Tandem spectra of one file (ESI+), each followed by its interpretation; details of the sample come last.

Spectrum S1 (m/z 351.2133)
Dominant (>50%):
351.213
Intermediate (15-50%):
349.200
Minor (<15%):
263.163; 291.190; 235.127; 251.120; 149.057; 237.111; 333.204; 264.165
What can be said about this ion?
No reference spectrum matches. No formula scored well. Mass differences fit H2O to 333.204, C2H4O2 to 291.190. Observed at 6.1 min.

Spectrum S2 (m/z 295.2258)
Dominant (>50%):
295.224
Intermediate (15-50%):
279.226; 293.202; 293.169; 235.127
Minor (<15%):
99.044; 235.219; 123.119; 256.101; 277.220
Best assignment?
Ion formula probably C18H31O3+. Observed at 5.3 min.

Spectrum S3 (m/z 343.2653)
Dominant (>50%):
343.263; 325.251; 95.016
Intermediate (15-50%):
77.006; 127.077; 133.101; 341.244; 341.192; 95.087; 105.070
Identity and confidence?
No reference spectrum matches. No formula scored well. By mass alone: 127.077 C7H11O2+, 105.070 C8H9+, 95.087 C7H11+. Observed at 6.0 min.

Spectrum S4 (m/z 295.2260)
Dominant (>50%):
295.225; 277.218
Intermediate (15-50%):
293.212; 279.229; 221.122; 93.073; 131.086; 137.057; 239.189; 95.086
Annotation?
The ion is C18H31O3+. Observed at 5.7 min.

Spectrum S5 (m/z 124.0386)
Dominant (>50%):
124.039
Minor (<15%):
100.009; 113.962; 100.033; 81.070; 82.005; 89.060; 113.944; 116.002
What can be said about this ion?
The ion is C6H6NO2+. This scan alone may not settle the call. Observed at 5.6 min.

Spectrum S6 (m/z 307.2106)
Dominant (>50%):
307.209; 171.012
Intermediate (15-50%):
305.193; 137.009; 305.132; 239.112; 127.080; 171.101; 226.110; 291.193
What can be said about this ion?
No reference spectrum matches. No formula scored well. Observed at 3.6 min.

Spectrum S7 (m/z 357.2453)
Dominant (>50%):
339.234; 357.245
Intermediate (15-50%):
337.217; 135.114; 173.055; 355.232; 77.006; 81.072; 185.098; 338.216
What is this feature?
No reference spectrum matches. No formula scored well. Mass differences fit H2O to 339.234. Observed at 5.5 min.

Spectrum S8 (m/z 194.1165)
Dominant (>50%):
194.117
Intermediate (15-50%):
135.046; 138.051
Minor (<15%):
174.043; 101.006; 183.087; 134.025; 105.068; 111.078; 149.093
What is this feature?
Ion formula probably C11H16NO2+. This scan alone may not settle the call. Observed at 5.4 min.

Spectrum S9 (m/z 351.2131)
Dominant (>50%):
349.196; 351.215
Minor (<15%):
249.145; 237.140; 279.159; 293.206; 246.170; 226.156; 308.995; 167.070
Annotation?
Ion formula probably C20H31O5+. This scan alone may not settle the call. Much of the strong signal is not assigned to this ion. Observed at 5.2 min.

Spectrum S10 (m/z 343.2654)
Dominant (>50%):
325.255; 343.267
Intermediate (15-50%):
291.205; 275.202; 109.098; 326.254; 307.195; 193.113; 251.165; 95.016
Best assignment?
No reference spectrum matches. No formula scored well. Mass differences fit H2O to 325.255, C5H8 to 275.202. Observed at 5.9 min.

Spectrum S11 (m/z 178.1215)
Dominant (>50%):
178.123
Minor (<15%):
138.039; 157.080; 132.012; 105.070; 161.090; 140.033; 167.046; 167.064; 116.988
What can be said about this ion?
Ion formula probably C11H16NO+. This scan alone may not settle the call. Observed at 3.4 min.

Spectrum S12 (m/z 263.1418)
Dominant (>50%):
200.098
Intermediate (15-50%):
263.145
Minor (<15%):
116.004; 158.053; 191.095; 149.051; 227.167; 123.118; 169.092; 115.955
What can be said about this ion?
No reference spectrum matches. Ranked ion formulas (unconfirmed): C11H23N2O3S+, score 0.19. By mass alone: 123.118 C9H15+. Observed at 4.2 min.

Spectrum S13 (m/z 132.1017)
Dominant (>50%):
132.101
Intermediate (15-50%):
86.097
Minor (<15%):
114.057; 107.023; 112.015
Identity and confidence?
Likely formula C6H13NO2 ([M+H]+, ion C6H14NO2+). Observed at 3.9 min.

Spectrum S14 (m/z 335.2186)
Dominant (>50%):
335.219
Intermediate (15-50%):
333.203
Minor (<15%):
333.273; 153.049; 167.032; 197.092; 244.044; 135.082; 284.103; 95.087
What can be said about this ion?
Ion formula probably C18H32NaO4+. This ion alone may not settle the call. Observed at 5.5 min.

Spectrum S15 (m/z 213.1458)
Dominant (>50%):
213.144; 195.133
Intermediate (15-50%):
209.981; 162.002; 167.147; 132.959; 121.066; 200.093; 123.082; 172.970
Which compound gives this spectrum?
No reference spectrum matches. No formula scored well. Observed at 3.5 min.

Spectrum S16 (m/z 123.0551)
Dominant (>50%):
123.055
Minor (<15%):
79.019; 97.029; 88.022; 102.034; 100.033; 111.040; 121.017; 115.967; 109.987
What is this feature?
Ion formula probably C6H7N2O+. This scan alone may not settle the call. Observed at 6.4 min.

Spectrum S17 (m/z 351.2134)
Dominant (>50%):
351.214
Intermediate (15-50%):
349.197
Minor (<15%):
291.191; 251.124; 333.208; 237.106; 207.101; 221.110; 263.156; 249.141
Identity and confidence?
Ion formula probably C20H31O5+. This spectrum alone may not be enough to confirm it. Observed at 6.1 min.

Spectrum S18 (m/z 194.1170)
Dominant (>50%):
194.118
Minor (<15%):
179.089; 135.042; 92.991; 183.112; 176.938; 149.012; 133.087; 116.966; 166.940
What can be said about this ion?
Ion formula probably C11H16NO2+. This scan alone may not settle the call. Observed at 5.9 min.

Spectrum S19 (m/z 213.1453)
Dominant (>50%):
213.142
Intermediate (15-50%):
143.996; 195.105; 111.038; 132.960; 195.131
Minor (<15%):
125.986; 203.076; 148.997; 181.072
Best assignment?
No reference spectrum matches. No formula scored well. Observed at 3.3 min.

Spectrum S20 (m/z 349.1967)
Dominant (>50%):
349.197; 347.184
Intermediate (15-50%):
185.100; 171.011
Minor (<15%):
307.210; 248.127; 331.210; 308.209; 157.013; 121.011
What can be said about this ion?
Ion formula probably C20H29O5+. This scan alone may not settle the call. Observed at 4.4 min.

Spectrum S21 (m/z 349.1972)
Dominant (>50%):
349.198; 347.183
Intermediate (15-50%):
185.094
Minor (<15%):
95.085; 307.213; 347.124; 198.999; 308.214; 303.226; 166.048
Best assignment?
Ion formula probably C20H29O5+. This scan alone may not settle the call. Observed at 4.3 min.

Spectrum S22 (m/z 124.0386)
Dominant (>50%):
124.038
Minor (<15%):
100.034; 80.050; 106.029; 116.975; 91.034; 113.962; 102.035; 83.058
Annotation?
Ion formula probably C6H6NO2+. Observed at 6.2 min.

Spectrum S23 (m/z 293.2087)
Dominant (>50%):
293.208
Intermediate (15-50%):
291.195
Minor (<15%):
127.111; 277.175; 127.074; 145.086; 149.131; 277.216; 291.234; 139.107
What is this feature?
Ion formula probably C18H29O3+. Possibly formed in the source. Observed at 6.1 min.

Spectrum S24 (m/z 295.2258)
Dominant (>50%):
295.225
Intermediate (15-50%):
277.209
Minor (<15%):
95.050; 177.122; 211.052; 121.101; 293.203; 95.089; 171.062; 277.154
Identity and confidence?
Ion formula probably C18H31O3+. This scan alone may not settle the call. Observed at 5.1 min.

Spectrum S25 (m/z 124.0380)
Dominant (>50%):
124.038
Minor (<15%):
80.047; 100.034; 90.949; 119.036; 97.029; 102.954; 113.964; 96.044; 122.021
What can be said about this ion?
The ion is C6H6NO2+. This scan alone may not settle the call. Observed at 6.1 min.

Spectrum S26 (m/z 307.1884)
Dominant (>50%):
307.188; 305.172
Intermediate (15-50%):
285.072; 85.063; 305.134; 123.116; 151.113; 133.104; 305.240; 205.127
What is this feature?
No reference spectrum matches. No formula scored well. By mass alone: 151.113 C10H15O+. Observed at 4.9 min.

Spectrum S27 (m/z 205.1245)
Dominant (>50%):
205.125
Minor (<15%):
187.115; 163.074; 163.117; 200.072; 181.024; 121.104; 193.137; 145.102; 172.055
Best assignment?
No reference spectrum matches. No formula scored well. Mass differences fit H2O to 187.115, C2H4O2 to 145.102. Observed at 3.4 min.

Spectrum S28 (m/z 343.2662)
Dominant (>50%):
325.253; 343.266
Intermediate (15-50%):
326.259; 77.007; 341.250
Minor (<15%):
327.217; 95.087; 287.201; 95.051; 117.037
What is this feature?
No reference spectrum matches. Ranked ion formulas (unconfirmed): C23H35O2+, score 0.78. If C23H35O2+: fragment formulas: 325.253 C23H33O+, 287.201 C19H27O2+, 95.087 C7H11+, 95.051 C6H7O+. Mass differences fit H2O to 325.253. Observed at 6.4 min.

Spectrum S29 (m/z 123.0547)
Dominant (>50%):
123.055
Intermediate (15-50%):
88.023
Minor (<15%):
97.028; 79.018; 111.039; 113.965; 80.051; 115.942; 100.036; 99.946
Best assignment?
Ion formula probably C6H7N2O+. This scan alone may not settle the call. Observed at 6.3 min.

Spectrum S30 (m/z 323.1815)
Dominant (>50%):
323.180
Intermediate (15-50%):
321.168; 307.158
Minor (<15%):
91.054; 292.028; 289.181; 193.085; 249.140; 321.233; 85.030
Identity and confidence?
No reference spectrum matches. No formula scored well. By mass alone: 85.030 C4H5O2+. Observed at 4.6 min.

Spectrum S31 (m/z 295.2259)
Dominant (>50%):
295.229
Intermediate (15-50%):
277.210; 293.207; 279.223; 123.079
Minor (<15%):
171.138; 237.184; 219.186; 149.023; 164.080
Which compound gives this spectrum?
The ion is C18H31O3+. This scan alone may not settle the call. Observed at 5.6 min.

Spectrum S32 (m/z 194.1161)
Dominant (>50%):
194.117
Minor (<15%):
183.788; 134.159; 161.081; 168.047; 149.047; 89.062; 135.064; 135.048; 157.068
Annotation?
The ion is C11H16NO2+. This scan alone may not settle the call. Observed at 6.4 min.

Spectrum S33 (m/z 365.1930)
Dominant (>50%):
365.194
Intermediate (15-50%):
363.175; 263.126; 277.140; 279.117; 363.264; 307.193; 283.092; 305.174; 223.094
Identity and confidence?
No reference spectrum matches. Ranked ion formulas (unconfirmed): C18H30NaO6+, score 0.09. Mass differences fit C2H4O2 to 305.174. Observed at 4.4 min.

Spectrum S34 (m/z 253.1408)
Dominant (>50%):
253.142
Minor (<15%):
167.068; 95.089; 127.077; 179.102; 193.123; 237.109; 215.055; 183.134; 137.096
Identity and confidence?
Ion formula probably C14H21O4+. This scan alone may not settle the call. Observed at 4.1 min.

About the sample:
MS platform: maXis
Run details: run type: blank
Study: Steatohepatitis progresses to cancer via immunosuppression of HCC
Keywords: HCC, NAFLD, NASH
